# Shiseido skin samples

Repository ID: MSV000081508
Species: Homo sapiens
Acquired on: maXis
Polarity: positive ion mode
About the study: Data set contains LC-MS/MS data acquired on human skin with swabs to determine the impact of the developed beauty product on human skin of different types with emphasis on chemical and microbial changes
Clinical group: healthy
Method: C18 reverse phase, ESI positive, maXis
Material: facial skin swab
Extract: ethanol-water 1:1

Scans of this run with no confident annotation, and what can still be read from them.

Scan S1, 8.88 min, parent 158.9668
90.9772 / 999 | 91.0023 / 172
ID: Likely salt cluster ion: C2H2O4Na3+. This scan alone may not settle the call. (p = 0.94)

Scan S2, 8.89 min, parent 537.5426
184.8878 / 39 | 215.0647 / 22 | 217.1949 / 36 | 254.2449 / 25 | 281.2980 / 189 = C18H37N2+ | 282.2811 / 999 = C18H36NO+ | 283.2834 / 235 | 284.2899 / 51 | 299.3058 / 341 = C18H39N2O+ | 300.3141 / 23 | 300.3599 / 23 | 301.2571 / 22 | 320.8197 / 26 | 334.2361 / 24 | 360.7370 / 23 | 385.8395 / 29 | 446.1314 / 23 | 447.4065 / 22 | 488.7906 / 27 | 535.4271 / 24
ID: Tentatively N-[2-(hexadecanoylamino)ethyl]hexadecanamide, CCCCCCCCCCCCCCCC(=O)NCCNC(=O)CCCCCCCCCCCCCCC or a related isomer (C34H68N2O2, [M+H]+). (p = 0.61).
Chance of each structure for C34H68N2O2 [M+H]+: N-[2-(hexadecanoylamino)ethyl]hexadecanamide, CCCCCCCCCCCCCCCC(=O)NCCNC(=O)CCCCCCCCCCCCCCC, p=61% | other, p=39%

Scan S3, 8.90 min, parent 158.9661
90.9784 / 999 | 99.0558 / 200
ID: Likely salt cluster ion: C2H2O4Na3+. This scan alone may not settle the call. (p = 0.95)

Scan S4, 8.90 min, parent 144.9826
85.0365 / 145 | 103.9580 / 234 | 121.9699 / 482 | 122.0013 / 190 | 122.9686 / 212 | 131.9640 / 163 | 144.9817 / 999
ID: Likely iron adduct ion: FeC3H7NO2+. (p = 0.95)

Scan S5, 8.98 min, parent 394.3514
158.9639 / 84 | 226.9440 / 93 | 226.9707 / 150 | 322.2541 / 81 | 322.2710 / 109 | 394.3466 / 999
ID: Best ion formula, uncertain: C28H44N+. This scan alone may not settle the call.

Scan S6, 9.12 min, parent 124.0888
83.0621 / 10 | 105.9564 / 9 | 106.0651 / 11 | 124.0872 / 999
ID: Best ion formula, uncertain: C6H10N3+.

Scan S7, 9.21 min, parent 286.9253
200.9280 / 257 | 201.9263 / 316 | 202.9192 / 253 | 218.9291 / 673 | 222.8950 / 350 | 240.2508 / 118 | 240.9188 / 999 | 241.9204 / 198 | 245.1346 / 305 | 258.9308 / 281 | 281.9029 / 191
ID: Likely inorganic or metal-containing ion. This scan alone may not settle the call. (p = 0.76)

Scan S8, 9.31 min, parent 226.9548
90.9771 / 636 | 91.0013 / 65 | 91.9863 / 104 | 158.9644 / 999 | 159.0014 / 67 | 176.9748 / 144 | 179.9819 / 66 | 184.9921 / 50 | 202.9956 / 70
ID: Likely salt cluster ion: C3HO4F3Na3+. This scan alone may not settle the call. (p = 0.89)

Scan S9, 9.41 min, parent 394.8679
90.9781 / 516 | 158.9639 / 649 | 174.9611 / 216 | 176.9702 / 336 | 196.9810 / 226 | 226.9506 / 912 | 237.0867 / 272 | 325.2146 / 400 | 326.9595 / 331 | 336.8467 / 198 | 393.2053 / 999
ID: Likely inorganic or metal-containing ion. (p = 0.80)

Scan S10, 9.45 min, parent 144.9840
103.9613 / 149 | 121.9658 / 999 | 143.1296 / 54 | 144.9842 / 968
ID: Best ion formula, uncertain: C5H2N2NaS+. Some main peaks are unassigned, so the spectrum may be mixed.

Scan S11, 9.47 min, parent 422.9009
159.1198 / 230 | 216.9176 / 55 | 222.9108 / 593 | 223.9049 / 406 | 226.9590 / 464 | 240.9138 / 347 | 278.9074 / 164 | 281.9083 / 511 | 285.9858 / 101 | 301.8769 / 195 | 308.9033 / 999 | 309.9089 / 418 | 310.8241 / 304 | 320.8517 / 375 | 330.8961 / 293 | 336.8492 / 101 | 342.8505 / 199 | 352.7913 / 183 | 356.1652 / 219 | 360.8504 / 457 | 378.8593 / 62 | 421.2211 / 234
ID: Likely inorganic or metal-containing ion. This scan alone may not settle the call. (p = 0.77)

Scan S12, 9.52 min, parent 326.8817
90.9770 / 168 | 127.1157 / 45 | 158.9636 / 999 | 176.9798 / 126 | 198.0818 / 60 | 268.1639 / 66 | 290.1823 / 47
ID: Likely inorganic or metal-containing ion. This scan alone may not settle the call. (p = 0.72)

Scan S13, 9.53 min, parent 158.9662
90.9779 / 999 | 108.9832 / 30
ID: Likely salt cluster ion: C2H2O4Na3+. (p = 0.97)

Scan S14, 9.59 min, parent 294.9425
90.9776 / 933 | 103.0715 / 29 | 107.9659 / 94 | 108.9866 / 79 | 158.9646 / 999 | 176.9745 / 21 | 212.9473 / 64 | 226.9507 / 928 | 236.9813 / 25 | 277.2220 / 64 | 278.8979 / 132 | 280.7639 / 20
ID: Likely salt cluster ion: C4O4F6Na3+. (p = 0.97)

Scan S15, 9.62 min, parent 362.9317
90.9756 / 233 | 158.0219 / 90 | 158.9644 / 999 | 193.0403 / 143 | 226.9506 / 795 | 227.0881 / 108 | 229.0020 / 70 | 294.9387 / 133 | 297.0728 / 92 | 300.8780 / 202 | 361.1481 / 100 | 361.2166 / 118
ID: Likely inorganic or metal-containing ion. (p = 0.80)

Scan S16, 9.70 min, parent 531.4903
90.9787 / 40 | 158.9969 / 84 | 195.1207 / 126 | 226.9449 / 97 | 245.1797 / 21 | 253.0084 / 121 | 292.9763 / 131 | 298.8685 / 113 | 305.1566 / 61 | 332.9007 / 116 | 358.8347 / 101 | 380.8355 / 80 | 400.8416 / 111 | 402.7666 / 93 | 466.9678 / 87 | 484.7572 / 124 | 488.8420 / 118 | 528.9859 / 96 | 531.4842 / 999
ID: Composition C32H64N2NaO2+; not identified further. Another ion of the same compound would help confirm this.

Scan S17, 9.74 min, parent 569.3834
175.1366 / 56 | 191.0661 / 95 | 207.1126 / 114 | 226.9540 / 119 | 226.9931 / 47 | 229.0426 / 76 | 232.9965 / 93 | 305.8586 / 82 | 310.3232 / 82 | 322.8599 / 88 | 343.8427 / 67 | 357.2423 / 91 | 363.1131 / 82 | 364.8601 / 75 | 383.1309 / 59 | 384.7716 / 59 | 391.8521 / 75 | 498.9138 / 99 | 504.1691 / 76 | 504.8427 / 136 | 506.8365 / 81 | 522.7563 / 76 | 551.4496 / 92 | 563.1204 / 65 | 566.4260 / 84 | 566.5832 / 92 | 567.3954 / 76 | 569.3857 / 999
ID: Best ion formula, uncertain: C33H54NaO6+. Another ion of the same compound would help confirm this.

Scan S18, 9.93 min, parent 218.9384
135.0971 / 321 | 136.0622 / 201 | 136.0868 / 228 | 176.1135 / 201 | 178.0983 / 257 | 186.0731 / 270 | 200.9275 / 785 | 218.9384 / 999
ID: Likely inorganic or metal-containing ion. This scan alone may not settle the call. (p = 0.76)

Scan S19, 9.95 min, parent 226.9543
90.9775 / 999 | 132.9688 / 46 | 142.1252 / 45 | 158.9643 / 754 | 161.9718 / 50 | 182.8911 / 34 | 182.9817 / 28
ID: Likely inorganic or metal-containing ion. (p = 0.80)
